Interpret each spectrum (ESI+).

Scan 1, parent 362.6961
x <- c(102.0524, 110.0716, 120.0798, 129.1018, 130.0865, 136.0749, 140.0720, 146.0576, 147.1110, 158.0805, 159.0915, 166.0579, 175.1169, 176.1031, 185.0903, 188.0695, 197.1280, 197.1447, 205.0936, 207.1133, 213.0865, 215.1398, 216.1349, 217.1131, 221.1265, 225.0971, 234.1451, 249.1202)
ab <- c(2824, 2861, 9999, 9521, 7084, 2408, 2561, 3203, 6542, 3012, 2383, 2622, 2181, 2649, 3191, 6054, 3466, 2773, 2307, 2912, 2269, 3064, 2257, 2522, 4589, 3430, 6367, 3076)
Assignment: Small ions: 159.0915 C10H11N2+, 130.0865 C6H12NO2+. Often a marker: 159.0915 (tryptophan immonium); isomers are possible. No confident formula. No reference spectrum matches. tR 2.2 min.

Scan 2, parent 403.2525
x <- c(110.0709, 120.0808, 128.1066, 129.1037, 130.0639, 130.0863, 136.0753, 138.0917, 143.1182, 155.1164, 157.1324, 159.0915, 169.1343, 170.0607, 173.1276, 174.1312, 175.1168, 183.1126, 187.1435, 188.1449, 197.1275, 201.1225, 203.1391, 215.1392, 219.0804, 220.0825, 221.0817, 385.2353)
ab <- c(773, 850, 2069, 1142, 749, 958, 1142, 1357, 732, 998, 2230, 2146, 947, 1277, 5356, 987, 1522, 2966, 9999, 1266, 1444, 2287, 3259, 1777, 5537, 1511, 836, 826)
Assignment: Ion C18H35N4O6+, likely [M+H]+ of C18H34N4O6; structure open. tR 2.2 min.
Fragment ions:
  219.0804 C16H11O+
  215.1392 C10H19N2O3+
  203.1391 C9H19N2O3+
  201.1225 C9H17N2O3+
  197.1275 C10H17N2O2+
  187.1435 C9H19N2O2+
  183.1126 C9H15N2O2+
  173.1276 C8H17N2O2+
  170.0607 C11H8NO+
  159.0915 C10H11N2+
  157.1324 C8H17N2O+
  143.1182 C7H15N2O+
  138.0917 C8H12NO+
  136.0753 C8H10NO+
  130.0863 C6H12NO2+
  130.0639 C9H8N+
  128.1066 C7H14NO+
  110.0709 C5H8N3+

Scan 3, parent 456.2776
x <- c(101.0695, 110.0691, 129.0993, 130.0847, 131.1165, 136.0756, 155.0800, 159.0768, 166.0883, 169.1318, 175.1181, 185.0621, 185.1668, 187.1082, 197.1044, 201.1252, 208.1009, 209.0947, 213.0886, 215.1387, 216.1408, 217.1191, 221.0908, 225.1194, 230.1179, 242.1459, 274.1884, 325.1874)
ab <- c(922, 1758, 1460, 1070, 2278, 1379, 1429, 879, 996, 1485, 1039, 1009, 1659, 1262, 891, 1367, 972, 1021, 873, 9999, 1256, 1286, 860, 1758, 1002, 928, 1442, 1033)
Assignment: No confident formula. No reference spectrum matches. tR 2.3 min.

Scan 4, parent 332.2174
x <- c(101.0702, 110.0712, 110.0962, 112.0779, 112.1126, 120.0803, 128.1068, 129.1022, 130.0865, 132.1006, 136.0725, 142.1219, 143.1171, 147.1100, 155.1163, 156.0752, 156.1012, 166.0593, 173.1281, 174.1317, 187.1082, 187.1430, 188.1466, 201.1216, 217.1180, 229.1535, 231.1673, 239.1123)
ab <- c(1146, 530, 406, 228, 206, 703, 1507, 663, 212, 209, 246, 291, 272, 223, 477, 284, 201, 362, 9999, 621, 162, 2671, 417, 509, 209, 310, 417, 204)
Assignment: Ion C15H30N3O5+, likely [M+H]+ of C15H29N3O5; structure open. tR 2.3 min.
Fragment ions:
  187.1430 C9H19N2O2+
  173.1281 C8H17N2O2+
  128.1068 C7H14NO+
  110.0962 C7H12N+
  110.0712 C5H8N3+
  101.0702 C4H9N2O+
Candidates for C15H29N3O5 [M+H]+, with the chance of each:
  Thr-Val-Ile, CCC(C)C(NC(=O)C(NC(=O)C(N)C(C)O)C(C)C)C(=O)O 19%
  Thr-Val-Leu, CC(C)CC(NC(=O)C(NC(=O)C(N)C(C)O)C(C)C)C(=O)O 17%
  something else 64%

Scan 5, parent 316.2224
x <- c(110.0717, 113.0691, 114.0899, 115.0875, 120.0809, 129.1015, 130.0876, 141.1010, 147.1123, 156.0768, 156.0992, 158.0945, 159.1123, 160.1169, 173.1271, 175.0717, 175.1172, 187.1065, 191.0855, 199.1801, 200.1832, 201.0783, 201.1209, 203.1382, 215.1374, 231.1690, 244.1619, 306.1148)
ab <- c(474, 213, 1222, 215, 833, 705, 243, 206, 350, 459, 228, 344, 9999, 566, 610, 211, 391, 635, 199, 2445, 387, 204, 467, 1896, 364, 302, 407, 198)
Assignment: Ion formula probably C15H30N3O4+. tR 2.3 min.
Fragment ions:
  203.1382 C9H19N2O3+
  199.1801 C11H23N2O+
  187.1065 C8H15N2O3+
  173.1271 C8H17N2O2+
  159.1123 C7H15N2O2+
  156.0768 C6H10N3O2+
  110.0717 C5H8N3+

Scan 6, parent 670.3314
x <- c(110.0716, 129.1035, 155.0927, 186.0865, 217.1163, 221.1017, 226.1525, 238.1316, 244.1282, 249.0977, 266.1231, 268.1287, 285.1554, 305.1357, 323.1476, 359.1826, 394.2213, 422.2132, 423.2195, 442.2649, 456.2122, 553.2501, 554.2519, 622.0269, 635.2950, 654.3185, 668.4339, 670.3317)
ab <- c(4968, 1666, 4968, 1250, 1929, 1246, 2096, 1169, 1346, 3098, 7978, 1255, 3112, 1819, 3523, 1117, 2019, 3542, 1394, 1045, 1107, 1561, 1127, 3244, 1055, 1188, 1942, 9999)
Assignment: Mass differences fit H2O + NH3 to 635.2950. No confident formula. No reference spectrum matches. tR 2.4 min.

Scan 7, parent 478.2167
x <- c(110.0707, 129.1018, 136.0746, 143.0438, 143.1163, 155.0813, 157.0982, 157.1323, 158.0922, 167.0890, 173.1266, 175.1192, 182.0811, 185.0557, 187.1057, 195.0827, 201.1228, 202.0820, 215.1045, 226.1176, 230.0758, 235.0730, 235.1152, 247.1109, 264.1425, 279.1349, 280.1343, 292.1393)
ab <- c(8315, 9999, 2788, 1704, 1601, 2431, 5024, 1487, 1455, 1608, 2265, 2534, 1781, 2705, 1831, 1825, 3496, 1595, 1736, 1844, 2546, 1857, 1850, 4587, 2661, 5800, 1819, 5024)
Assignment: Small ions: 143.0438 C5H7N2O3+, 110.0707 C5H8N3+. Often a marker: 110.0707 (histidine immonium); isomers are possible. No confident formula. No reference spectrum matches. tR 2.4 min.

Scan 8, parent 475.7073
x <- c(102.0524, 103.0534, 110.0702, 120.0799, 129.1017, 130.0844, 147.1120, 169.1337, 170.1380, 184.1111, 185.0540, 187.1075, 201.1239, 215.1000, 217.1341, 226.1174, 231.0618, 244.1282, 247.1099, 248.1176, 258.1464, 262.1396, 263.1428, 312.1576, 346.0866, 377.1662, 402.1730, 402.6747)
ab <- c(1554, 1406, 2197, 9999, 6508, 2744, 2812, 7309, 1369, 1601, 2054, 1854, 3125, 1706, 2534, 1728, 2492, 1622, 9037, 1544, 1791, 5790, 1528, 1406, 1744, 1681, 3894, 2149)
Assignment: Small ions: 169.1337 C9H17N2O+, 147.1120 C6H15N2O2+, 110.0702 C5H8N3+, 103.0534 C8H7+. Often a marker: 110.0702 (histidine immonium); isomers are possible. No confident formula. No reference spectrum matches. tR 2.4 min.

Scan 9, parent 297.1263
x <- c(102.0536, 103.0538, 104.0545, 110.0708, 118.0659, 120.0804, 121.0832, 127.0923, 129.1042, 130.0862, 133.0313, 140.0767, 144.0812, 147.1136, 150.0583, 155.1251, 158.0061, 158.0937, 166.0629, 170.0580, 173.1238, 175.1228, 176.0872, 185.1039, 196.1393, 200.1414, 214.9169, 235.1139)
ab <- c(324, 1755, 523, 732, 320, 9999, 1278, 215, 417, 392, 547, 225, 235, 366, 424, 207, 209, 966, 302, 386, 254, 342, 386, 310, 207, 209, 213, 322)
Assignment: Likely H-Phe-Met-OH, CSCCC(NC(=O)C(N)Cc1ccccc1)C(=O)O or a close isomer (C14H20N2O3S, [M+H]+). tR 2.4 min.
Fragment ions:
  150.0583 C5H12NO2S+
  133.0313 C5H9O2S+
  103.0538 C8H7+
Candidates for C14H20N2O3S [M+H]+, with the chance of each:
  H-Phe-Met-OH, CSCCC(NC(=O)C(N)Cc1ccccc1)C(=O)O 82%
  something else 18%

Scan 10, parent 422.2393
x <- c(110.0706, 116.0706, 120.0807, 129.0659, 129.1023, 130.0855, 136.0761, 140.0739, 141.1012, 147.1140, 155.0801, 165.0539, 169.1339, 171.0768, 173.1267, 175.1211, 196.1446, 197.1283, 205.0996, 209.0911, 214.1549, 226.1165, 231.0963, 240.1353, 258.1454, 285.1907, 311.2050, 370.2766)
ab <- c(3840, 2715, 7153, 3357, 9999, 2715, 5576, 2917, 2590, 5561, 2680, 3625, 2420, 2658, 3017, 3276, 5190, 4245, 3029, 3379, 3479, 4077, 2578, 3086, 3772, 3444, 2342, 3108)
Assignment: Small ions: 169.1339 C9H17N2O+, 136.0761 C8H10NO+, 116.0706 C5H10NO2+, 110.0706 C5H8N3+. Often a marker: 136.0761 (tyrosine immonium), 110.0706 (histidine immonium); isomers are possible. No confident formula. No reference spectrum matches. tR 2.5 min.

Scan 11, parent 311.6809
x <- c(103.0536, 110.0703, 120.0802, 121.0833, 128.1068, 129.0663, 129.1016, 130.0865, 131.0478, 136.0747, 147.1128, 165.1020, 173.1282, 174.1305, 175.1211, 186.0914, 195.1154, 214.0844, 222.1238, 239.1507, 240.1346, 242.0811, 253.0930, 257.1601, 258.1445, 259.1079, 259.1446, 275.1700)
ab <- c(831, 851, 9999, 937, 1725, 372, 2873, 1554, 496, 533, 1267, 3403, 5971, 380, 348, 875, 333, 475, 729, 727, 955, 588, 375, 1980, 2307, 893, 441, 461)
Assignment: Small ions: 110.0703 C5H8N3+, 103.0536 C8H7+. No confident formula. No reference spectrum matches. tR 2.5 min.

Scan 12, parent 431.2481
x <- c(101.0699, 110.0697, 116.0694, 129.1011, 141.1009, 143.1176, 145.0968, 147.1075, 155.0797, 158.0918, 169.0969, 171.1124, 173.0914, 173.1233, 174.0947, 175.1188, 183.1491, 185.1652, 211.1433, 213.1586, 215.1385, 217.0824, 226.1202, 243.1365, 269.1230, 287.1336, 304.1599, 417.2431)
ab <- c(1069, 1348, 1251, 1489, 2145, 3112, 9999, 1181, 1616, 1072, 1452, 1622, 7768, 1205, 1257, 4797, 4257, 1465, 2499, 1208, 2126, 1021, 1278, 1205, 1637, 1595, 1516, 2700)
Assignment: Small ions: 173.0914 C7H13N2O3+, 158.0918 C6H12N3O2+, 145.0968 C6H13N2O2+, 116.0694 C5H10NO2+, 101.0699 C4H9N2O+. No confident formula. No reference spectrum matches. tR 2.5 min.

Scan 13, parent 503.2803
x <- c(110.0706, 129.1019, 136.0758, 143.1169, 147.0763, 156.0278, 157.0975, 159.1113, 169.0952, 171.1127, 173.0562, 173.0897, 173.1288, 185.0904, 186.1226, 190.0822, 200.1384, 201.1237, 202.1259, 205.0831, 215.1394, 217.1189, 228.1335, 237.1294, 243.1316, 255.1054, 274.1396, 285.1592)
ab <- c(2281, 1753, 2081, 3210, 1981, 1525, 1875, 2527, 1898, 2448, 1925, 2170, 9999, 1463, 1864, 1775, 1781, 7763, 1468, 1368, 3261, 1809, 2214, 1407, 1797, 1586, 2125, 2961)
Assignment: Small ions: 136.0758 C8H10NO+, 110.0706 C5H8N3+. Often a marker: 136.0758 (tyrosine immonium), 110.0706 (histidine immonium); isomers are possible. No confident formula. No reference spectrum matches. tR 2.6 min.

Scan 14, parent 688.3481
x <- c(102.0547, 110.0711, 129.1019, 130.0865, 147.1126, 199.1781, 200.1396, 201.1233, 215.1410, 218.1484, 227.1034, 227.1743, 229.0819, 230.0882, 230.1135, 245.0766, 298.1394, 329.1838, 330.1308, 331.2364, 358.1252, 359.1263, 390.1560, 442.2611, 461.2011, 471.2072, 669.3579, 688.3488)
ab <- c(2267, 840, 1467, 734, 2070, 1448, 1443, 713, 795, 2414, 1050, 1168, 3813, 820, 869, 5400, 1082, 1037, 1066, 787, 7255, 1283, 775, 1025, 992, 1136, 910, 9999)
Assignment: Small ions: 130.0865 C6H12NO2+, 102.0547 C4H8NO2+. No confident formula. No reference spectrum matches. tR 2.6 min.

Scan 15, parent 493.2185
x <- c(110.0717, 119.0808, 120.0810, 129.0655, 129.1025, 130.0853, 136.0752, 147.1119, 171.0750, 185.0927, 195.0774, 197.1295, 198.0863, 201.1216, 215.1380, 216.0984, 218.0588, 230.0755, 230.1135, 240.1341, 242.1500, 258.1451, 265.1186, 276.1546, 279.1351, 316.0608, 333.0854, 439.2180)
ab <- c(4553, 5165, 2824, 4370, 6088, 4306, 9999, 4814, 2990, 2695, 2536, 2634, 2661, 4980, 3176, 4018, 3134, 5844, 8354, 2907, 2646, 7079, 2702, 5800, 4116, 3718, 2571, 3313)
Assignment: Small ions: 147.1119 C6H15N2O2+, 129.0655 C5H9N2O2+, 119.0808 C4H11N2O2+. No confident formula. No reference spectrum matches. tR 2.6 min.

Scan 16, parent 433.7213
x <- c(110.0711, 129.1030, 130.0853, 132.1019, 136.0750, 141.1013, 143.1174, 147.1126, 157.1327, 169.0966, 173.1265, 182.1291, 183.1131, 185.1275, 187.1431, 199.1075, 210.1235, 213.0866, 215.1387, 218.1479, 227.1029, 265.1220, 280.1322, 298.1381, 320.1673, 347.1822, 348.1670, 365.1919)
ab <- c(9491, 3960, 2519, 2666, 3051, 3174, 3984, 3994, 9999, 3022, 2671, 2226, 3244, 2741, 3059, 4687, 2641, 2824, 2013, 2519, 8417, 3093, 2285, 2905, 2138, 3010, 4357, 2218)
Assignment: Small ions: 132.1019 C6H14NO2+. No confident formula. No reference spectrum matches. tR 2.6 min.

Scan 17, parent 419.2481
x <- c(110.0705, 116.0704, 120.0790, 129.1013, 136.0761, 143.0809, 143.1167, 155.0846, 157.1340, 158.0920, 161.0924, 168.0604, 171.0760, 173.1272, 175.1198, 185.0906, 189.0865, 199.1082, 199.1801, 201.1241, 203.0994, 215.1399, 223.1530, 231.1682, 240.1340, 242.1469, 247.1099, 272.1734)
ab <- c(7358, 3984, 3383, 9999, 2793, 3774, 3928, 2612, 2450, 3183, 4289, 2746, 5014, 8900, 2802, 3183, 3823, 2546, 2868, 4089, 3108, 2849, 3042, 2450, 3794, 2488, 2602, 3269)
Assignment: Ion C18H35N4O7+, likely [M+H]+ of C18H34N4O7; structure open. This scan alone may not settle the call. tR 2.6 min.
Fragment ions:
  272.1734 C16H22N3O+
  240.1340 C11H18N3O3+
  223.1530 C10H23O5+
  215.1399 C10H19N2O3+
  201.1241 C9H17N2O3+
  199.1801 C11H23N2O+
  199.1082 C9H15N2O3+
  189.0865 C7H13N2O4+
  185.0906 C8H13N2O3+
  173.1272 C8H17N2O2+
  171.0760 C7H11N2O3+
  168.0604 C3H10N3O5+
  161.0924 C6H13N2O3+
  158.0920 C6H12N3O2+
  157.1340 C8H17N2O+
  155.0846 C12H11+
  143.1167 C7H15N2O+
  143.0809 C6H11N2O2+
  136.0761 C8H10NO+
  116.0704 C5H10NO2+
  110.0705 C5H8N3+
Candidates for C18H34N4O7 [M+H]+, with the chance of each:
  CC(C)CC(NC(=O)C(NC(=O)C(NC(=O)C(N)CO)C(C)O)C(C)C)C(=O)O 18%
  CCC(C)C(NC(=O)C(NC(=O)C(NC(=O)C(N)CO)C(C)O)C(C)C)C(=O)O (in silico) 3%
  something else 79%

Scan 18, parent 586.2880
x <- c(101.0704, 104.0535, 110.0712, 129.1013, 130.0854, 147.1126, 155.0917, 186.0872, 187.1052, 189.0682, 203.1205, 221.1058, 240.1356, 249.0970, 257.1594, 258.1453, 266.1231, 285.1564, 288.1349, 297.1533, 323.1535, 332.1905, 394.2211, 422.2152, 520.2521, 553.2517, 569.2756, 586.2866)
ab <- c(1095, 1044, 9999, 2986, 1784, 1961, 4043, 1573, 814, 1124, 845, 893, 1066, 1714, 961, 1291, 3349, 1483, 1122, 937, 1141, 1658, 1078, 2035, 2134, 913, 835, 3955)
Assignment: Small ions: 155.0917 C6H11N4O+, 101.0704 C4H9N2O+. No confident formula. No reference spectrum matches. tR 2.6 min.

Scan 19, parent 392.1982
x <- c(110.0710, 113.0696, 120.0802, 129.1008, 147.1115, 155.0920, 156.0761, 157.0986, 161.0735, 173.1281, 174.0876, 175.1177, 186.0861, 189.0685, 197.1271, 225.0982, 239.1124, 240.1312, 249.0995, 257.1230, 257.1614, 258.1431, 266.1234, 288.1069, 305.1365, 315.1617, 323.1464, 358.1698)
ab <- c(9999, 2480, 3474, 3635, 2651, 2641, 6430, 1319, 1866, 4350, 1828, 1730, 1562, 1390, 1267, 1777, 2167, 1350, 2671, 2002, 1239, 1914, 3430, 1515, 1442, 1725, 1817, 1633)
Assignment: Small ions: 156.0761 C6H10N3O2+, 155.0920 C6H11N4O+, 147.1115 C6H15N2O2+. No confident formula. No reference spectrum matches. tR 2.6 min.

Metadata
Sample origin: Mus musculus
Acquired on: maXis
Preparation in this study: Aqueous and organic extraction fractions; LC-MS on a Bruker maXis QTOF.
This injection: extract: aqueous
Data set: Mouse dataset
Accession: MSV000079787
